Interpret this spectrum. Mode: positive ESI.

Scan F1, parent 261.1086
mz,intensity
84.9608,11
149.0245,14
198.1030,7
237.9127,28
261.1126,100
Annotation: Likely inorganic or metal-containing ion. A better scan would help confirm this. Estimated probability 0.78. tR 516 s.

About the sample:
Source given for the study: Homo sapiens
Instrument: Q Exactive
Preparation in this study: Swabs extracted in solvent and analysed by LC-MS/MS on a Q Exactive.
Area: driver
Material: car surface swab
Title: MS Group 3 through 3
Keywords: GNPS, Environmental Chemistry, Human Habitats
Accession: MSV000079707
